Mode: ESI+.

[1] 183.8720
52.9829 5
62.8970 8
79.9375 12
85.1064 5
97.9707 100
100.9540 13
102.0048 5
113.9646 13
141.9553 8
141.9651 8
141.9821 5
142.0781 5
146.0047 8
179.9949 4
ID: Likely inorganic or metal-containing ion. Elutes at 1.4 min.

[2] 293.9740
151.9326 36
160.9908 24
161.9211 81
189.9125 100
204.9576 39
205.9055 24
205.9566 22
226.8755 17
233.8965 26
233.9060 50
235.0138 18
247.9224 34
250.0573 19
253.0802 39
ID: Likely inorganic or metal-containing ion. Elutes at 1.5 min.

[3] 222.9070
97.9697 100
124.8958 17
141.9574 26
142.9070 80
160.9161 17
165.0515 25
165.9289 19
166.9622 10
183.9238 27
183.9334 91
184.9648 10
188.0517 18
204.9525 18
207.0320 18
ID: Likely inorganic or metal-containing ion. Elutes at 1.6 min.

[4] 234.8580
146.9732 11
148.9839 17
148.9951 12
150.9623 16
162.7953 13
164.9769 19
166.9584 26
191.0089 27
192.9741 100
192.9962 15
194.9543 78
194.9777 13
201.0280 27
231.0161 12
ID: No formula scored well. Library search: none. Elutes at 1.4 min.

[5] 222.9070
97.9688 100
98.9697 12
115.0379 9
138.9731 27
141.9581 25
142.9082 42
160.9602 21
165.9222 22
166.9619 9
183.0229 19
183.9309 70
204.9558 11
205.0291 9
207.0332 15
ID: Likely inorganic or metal-containing ion. A better scan would help confirm this. Elutes at 1.7 min.

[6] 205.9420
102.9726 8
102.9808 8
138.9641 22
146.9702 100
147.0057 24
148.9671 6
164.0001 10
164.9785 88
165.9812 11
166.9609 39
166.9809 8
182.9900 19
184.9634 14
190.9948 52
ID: Likely inorganic or metal-containing ion. Elutes at 1.3 min.

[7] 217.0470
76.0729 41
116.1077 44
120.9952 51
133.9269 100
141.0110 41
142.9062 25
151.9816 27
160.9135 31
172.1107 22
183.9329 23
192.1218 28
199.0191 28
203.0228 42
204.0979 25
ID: No formula scored well. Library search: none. Elutes at 1.6 min.

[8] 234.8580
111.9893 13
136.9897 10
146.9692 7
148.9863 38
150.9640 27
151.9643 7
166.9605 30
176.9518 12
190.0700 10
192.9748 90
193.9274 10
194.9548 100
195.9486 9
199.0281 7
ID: Likely inorganic or metal-containing ion. Elutes at 1.4 min.

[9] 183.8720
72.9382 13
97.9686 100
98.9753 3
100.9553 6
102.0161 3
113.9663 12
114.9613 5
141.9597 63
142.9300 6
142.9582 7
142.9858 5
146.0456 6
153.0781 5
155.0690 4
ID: Likely inorganic or metal-containing ion. Elutes at 1.4 min.

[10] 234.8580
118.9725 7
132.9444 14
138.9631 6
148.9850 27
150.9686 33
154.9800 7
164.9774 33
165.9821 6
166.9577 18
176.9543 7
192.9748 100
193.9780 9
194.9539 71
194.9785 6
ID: Likely inorganic or metal-containing ion. Elutes at 1.4 min.

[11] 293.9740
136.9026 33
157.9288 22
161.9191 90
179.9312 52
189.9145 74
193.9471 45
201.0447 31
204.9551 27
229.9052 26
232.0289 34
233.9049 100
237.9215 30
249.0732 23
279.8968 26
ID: Likely inorganic or metal-containing ion. Elutes at 1.5 min.

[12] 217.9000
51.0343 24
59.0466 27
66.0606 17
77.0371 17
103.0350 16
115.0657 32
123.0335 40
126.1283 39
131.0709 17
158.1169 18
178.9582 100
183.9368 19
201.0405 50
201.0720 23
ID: No formula scored well. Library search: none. Elutes at 1.3 min.

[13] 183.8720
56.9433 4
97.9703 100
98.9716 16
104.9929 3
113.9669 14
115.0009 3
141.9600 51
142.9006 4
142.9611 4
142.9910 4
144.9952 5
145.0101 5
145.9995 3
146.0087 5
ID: Likely inorganic or metal-containing ion. Elutes at 1.4 min.

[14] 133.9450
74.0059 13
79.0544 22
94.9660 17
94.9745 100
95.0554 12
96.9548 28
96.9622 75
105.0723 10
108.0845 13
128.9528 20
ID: Likely inorganic or metal-containing ion. Elutes at 1.4 min.

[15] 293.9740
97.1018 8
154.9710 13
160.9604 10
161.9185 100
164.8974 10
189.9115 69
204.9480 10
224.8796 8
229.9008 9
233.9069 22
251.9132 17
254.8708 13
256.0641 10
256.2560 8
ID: Likely inorganic or metal-containing ion. Elutes at 1.5 min.

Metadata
Species: Lecanicillium psalliotae
Mass spectrometer: Xevo TQ MS
Strain: H35
Medium: brown rice
Project: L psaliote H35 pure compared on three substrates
Keywords: Hyperparasite fungi
